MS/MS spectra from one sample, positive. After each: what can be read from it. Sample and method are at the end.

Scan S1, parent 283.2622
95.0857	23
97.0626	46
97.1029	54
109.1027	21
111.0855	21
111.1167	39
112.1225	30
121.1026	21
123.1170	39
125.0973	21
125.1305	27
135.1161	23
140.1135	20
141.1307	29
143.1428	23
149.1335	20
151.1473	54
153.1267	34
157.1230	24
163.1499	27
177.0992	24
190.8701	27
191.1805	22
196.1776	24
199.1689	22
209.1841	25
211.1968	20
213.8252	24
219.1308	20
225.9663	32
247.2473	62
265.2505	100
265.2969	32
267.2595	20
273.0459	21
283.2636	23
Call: Composition C18H35O2+; not identified further. Much of the strong signal is not assigned to this ion. It comes off at 6.6 min.

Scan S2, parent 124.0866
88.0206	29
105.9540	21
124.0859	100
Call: Best ion formula, uncertain: C6H10N3+. A better scan would help confirm this. It comes off at 6.6 min.

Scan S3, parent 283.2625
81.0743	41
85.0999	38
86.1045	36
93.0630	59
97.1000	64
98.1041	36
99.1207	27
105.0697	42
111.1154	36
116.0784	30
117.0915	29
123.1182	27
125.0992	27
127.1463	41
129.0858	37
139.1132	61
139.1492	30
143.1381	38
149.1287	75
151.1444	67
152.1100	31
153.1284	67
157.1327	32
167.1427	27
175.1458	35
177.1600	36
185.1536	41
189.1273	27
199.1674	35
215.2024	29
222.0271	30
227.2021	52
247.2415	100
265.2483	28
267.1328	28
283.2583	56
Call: Mass differences fit 2 H2O to 247.2415. By mass alone: 153.1284 C10H17O+, 139.1492 C10H19+, 111.1154 C8H15+, 97.1000 C7H13+, 85.0999 C6H13+. It comes off at 6.6 min.

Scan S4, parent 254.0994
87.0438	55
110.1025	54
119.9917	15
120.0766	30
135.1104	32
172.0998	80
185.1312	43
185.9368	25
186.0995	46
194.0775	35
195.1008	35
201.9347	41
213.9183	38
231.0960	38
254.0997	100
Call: Mass differences fit C2H4O2 to 194.0775. By mass alone: 87.0438 C4H7O2+. It comes off at 6.6 min.

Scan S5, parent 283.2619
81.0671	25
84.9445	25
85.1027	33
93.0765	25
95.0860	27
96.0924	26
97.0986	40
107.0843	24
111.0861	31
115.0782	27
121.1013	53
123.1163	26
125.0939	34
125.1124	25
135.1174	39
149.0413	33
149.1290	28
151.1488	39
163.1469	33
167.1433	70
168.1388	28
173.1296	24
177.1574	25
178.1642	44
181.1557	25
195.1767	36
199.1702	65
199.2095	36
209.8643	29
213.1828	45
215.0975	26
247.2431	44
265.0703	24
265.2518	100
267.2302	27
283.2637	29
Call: Composition C18H35O2+; not identified further. Much of the strong signal is not assigned to this ion. It comes off at 6.6 min.

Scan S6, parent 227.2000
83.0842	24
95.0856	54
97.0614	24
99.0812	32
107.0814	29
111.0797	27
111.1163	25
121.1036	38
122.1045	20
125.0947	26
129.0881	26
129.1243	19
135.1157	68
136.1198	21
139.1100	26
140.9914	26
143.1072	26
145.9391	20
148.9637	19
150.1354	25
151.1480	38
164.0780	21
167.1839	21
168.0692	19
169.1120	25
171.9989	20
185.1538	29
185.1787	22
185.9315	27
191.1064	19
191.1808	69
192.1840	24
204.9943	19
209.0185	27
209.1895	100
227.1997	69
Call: Composition C14H27O2+; not identified further. Much of the strong signal is not assigned to this ion. It comes off at 6.7 min.

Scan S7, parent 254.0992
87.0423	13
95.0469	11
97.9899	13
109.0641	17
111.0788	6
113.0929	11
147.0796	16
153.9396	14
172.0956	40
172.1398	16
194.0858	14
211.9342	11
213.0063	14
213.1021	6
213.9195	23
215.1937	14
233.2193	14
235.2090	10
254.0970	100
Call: [M+Na]+ of C10H17NO5; best candidate, uncertain: 2-[acetyl(2-acetyloxyethyl)amino]ethyl acetate, CC(=O)OCCN(CCOC(C)=O)C(C)=O. It comes off at 6.7 min.

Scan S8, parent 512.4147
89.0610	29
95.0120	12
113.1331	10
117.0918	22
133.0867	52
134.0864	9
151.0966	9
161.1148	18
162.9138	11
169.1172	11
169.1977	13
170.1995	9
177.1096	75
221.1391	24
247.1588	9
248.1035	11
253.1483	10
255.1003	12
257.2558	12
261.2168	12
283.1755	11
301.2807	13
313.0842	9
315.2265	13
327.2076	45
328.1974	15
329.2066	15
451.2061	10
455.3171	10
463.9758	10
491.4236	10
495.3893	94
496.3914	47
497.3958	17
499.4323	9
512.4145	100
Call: Best ion formula, uncertain: C26H58NO8+. It comes off at 6.7 min.

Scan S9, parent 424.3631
89.0604	12
97.0986	3
107.0679	2
117.0937	3
133.0844	34
134.8680	3
151.0914	3
152.9620	2
165.8039	3
169.1949	3
177.1081	6
199.0665	3
213.2205	3
215.1471	2
221.1360	6
235.1146	3
239.1486	16	C10H23O6+ (C12H27N lost)
240.1470	3
242.1590	2
257.2407	4
258.2504	6
296.0621	3
303.2852	3
319.2843	5	C18H39O4+ (C4H11NO2 lost)
329.7804	3
368.7176	3
384.1327	3
389.3242	2
404.4720	3
406.8824	3
407.3359	100	C22H47O6+ (NH3 lost)
407.4359	4
407.8493	2
408.3393	30
409.3404	6
424.3646	13	precursor
Call: [M+NH4]+ of C22H46O6; probably Laureth-5, CCCCCCCCCCCCOCCOCCOCCOCCOCCO or a near isomer. Class: Organooxygen compounds. (p = 0.78). It comes off at 6.8 min.
Candidates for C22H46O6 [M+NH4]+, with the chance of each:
  Laureth-5, CCCCCCCCCCCCOCCOCCOCCOCCOCCO (0.78)
  CCCCCCCCC(C)CCOCCOCCOCCOCCOCCO (0.03)
  not listed (0.19)

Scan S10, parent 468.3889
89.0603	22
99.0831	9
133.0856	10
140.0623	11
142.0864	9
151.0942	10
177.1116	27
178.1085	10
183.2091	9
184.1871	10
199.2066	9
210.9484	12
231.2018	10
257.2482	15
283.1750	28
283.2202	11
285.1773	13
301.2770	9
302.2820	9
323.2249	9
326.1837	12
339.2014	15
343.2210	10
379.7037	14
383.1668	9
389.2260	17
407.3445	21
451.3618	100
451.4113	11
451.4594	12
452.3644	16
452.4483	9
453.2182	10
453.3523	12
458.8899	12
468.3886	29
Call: Best ion formula, uncertain: C24H54NO7+. A better scan would help confirm this. It comes off at 6.8 min.

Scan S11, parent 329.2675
83.0864	12	C6H11+
93.0710	9	C7H9+
97.1005	15	C7H13+
98.9882	8
107.0839	16	C8H11+
109.1007	29	C8H13+
111.1181	24	C8H15+
115.1102	13	C7H15O+
121.0999	25	C9H13+
123.1165	16	C9H15+
126.9088	8
127.1418	10
135.1171	33	C10H15+ (C9H22O4 lost)
136.1211	9
137.1311	8	C10H17+ (C9H20O4 lost)
138.1357	9
140.0629	9
143.1452	12
149.1320	15	C11H17+ (C8H20O4 lost)
151.1476	8	C11H19+ (C8H18O4 lost)
153.1274	10	C10H17O+ (C9H20O3 lost)
164.1544	9
183.9040	10
199.1645	8
219.2096	85	C16H27+ (C3H10O4 lost)
220.2134	11
221.2205	11
237.2218	100	C16H29O+ (C3H8O3 lost)
238.2193	30
240.9169	8
249.1284	9
255.2349	15
311.2586	88	C19H35O3+ (H2O lost)
312.2636	15
327.2219	12
329.2674	39	precursor
Call: Probably MG 16:1, C19H36O4, as [M+H]+. (p = 0.74). It comes off at 6.8 min.

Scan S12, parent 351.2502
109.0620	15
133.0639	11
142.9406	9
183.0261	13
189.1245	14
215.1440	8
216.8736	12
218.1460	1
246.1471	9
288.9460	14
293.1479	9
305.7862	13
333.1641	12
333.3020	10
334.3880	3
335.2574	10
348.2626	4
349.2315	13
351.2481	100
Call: Composition C19H36NaO4+; not identified further. Another ion of the same compound would help confirm this. It comes off at 6.8 min.

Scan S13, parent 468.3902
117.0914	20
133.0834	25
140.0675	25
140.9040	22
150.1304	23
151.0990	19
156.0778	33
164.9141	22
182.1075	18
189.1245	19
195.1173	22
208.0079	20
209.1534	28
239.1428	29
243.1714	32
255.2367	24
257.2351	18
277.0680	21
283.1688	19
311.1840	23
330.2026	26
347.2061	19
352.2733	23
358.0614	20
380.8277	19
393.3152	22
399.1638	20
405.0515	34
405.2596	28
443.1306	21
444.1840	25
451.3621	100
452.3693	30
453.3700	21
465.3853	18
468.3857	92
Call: Best ion formula, uncertain: C24H54NO7+. A better scan would help confirm this. Much of the strong signal is not assigned to this ion. It comes off at 6.8 min.

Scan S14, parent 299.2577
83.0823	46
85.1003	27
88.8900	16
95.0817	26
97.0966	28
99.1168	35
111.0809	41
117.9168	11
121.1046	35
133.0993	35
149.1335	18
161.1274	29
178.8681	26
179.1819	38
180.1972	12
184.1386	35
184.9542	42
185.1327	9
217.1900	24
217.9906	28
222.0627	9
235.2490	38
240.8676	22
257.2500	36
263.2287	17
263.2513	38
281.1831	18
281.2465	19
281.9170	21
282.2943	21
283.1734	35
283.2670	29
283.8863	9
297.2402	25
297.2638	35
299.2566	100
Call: Best ion formula, uncertain: C18H35O3+. Much of the strong signal is not assigned to this ion. It comes off at 6.9 min.

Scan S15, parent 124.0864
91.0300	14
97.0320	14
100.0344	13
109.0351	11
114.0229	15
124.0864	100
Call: Composition C6H10N3+; not identified further. A better scan would help confirm this. It comes off at 6.9 min.

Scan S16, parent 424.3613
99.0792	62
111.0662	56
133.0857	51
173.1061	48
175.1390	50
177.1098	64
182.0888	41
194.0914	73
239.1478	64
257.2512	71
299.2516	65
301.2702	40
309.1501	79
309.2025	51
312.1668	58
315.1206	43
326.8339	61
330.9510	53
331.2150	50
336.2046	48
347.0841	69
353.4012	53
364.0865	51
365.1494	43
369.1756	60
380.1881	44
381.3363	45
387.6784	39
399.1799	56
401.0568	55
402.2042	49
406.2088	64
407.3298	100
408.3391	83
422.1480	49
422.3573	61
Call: Best ion formula, uncertain: C22H50NO6+. A better scan would help confirm this. Much of the strong signal is not assigned to this ion. It comes off at 6.9 min.

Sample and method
Organism or sample type: Homo sapiens
MS platform: maXis
Study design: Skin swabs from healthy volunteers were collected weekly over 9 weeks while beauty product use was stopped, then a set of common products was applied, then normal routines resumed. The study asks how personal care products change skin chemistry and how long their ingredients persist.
Method: C18 positive ESI, maXis Q-TOF
Clinical group: healthy
Time: week 0
Treatment: personal products before study
Material: skin swab, Face
Title: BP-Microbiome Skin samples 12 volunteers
